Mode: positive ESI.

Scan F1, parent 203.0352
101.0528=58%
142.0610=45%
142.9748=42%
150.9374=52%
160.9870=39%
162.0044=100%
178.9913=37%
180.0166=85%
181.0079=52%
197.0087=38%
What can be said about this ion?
Precursor loses C3H6 to 160.9870. Elutes at 4.6 min.

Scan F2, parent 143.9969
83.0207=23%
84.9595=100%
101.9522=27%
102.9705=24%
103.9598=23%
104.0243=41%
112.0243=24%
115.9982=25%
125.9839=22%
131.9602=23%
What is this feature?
Likely inorganic or metal-containing ion. This scan alone may not settle the call. (p = 0.76). Elutes at 4.9 min.

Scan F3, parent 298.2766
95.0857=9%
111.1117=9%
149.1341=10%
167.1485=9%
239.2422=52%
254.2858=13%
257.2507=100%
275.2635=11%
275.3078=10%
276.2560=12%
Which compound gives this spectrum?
Tentative composition C18H36NO2+. Some main peaks are unassigned, so the spectrum may be mixed. Elutes at 7.9 min.

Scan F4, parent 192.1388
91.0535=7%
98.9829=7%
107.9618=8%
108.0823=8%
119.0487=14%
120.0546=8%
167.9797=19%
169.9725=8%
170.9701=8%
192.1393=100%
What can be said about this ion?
Likely formula C12H17NO ([M+H]+, ion C12H18NO+). Elutes at 5.0 min.

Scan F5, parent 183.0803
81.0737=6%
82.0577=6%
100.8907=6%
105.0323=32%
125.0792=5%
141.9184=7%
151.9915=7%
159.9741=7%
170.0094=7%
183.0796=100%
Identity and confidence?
Tentative composition C13H11O+. This scan alone may not settle the call. Elutes at 5.1 min.

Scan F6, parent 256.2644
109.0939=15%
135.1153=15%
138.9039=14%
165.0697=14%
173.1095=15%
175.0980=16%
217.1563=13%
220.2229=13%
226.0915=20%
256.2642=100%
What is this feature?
Tentative composition C16H34NO+. Some main peaks are unassigned, so the spectrum may be mixed. Elutes at 7.3 min.

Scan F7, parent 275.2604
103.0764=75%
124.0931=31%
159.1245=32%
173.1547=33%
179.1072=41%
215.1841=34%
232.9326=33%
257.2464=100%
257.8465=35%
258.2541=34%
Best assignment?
Tentative composition C16H35O3+. This scan alone may not settle the call. Elutes at 7.9 min.

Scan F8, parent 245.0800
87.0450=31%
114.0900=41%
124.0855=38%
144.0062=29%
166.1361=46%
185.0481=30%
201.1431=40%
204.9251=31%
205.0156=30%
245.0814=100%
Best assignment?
Composition C12H14NaO4+; not identified further. This ion alone may not settle the call. Some main peaks are unassigned, so the spectrum may be mixed. Elutes at 4.9 min.

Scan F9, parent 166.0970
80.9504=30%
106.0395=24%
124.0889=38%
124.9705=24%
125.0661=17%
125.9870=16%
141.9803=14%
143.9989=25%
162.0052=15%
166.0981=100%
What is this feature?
Composition C8H12N3O+; not identified further. This scan alone may not settle the call. Elutes at 5.6 min.

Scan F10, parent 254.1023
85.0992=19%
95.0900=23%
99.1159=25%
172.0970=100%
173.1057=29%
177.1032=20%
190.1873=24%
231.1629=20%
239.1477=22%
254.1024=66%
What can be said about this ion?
No confident match or formula. Elutes at 6.6 min.

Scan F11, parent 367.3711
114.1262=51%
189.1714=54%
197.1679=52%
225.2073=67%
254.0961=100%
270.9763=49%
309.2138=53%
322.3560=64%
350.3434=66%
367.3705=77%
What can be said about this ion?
Tentative composition C23H47N2O+. This scan alone may not settle the call. Some main peaks are unassigned, so the spectrum may be mixed. Elutes at 7.2 min.

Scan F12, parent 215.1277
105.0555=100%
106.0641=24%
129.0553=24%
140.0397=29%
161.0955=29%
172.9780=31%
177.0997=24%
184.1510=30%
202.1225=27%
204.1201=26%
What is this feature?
Precursor loses 3 H2O to 161.0955. Elutes at 4.8 min.

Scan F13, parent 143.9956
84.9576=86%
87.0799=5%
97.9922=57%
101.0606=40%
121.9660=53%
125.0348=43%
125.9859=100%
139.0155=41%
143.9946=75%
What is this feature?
Likely inorganic or metal-containing ion. This scan alone may not settle the call. (p = 0.74). Elutes at 5.8 min.

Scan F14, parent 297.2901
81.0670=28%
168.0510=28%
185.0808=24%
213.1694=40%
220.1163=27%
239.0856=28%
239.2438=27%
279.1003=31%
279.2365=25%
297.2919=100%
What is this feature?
Tentative composition C18H37N2O+. This scan alone may not settle the call. Some main peaks are unassigned, so the spectrum may be mixed. Elutes at 5.7 min.

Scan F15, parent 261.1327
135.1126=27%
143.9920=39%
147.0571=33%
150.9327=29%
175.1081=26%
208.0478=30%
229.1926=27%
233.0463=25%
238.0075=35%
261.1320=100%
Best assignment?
Not annotated. Elutes at 4.8 min.

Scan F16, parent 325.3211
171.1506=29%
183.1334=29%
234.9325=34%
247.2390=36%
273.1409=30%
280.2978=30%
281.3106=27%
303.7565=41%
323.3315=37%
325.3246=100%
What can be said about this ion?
Precursor loses CH3NO to 280.2978. Elutes at 7.3 min.

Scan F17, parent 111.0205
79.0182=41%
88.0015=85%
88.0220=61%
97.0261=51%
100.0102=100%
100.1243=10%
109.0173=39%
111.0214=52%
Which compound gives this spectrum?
Tentative composition C2H8O3P+. This scan alone may not settle the call. Some main peaks are unassigned, so the spectrum may be mixed. Elutes at 7.4 min.

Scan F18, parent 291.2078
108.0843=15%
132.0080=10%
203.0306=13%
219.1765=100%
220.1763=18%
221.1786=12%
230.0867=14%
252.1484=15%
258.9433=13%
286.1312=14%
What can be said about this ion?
Formula candidates: C17H27N2O2+ 0.12. Elutes at 5.8 min.

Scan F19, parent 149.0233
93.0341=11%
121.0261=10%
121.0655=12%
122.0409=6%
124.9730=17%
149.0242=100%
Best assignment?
Composition C8H5O3+; not identified further. Elutes at 6.5 min.

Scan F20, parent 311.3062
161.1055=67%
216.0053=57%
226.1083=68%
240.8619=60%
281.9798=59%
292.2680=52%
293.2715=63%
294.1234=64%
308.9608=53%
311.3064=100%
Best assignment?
Tentative composition C19H39N2O+. This scan alone may not settle the call. Some main peaks are unassigned, so the spectrum may be mixed. Elutes at 6.2 min.

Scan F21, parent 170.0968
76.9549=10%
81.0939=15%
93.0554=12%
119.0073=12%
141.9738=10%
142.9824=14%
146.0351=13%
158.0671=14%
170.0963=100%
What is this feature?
Composition C12H12N+; not identified further. This scan alone may not settle the call. Elutes at 5.6 min.

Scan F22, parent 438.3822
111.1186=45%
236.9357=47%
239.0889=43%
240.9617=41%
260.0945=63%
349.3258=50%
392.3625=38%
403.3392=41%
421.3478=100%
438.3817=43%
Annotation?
Composition C23H52NO6+; not identified further. This scan alone may not settle the call. Some main peaks are unassigned, so the spectrum may be mixed. Elutes at 7.2 min.

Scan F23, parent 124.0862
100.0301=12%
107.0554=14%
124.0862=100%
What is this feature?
Tentative composition C6H10N3+. This scan alone may not settle the call. Elutes at 5.5 min.

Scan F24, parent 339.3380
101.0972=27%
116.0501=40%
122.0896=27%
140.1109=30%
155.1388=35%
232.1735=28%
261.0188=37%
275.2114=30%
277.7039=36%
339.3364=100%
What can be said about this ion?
Tentative composition C21H43N2O+. Some main peaks are unassigned, so the spectrum may be mixed. Elutes at 6.7 min.

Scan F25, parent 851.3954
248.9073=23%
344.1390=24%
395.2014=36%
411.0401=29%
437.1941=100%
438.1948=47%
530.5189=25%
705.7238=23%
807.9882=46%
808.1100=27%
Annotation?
Tentative composition C48H60NaO12+. This scan alone may not settle the call. Some main peaks are unassigned, so the spectrum may be mixed. Elutes at 5.4 min.

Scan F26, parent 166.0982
124.0872=98% C6H10N3+ loss of C2H2O
125.0694=10%
125.0862=12%
126.0553=15%
140.0679=15%
155.0663=20%
166.0986=100% C8H12N3O+ (precursor)
Best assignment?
Tentative composition C8H12N3O+. (p = 0.69). Elutes at 7.7 min.
Candidates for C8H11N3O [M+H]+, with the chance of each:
  CC(=O)Nc1cc(C)cc(N)n1 (in silico) (0.07)
  CC(=O)Nc1ccc(C)c(N)n1 (in silico) (0.03)
  CC(=O)Nc1nc(N)ccc1C (in silico) (0.03)
  not listed (0.87)

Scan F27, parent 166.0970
107.0610=8% C6H7N2+ loss of C2H5NO
109.0762=5% C6H9N2+ loss of C2H3NO
120.0779=7%
123.0856=6%
123.9385=5%
124.0867=53% C6H10N3+ loss of C2H2O
125.0699=19%
135.9843=7%
148.0860=6% C8H10N3+ loss of H2O
166.0974=100% C8H12N3O+ (precursor)
What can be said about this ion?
Tentative composition C8H12N3O+. (p = 0.54). Elutes at 8.2 min.

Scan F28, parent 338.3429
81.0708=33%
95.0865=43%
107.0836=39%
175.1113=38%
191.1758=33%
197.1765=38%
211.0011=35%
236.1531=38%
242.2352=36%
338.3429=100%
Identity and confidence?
Tentative composition C22H44NO+. Elutes at 7.3 min.

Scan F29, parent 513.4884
98.0696=14%
109.1055=13%
113.1323=15% C8H17+
239.2398=54% C16H31O+
240.2439=32%
243.9741=13%
257.2496=100% C16H33O2+
270.9994=13%
275.2583=23% C16H35O3+
494.4264=21%
Which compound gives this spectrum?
Tentative composition C32H65O4+. (p = 0.82). Elutes at 7.8 min.

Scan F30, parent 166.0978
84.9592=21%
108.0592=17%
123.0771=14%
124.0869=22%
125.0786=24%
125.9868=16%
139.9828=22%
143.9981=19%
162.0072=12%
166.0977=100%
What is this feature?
Composition C8H12N3O+; not identified further. This scan alone may not settle the call. Elutes at 6.5 min.

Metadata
Acquired on: maXis
Method: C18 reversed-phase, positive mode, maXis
Run type: blank
Project: Skin of the Hadza - C18-LC-MS/MS Positive Polarity
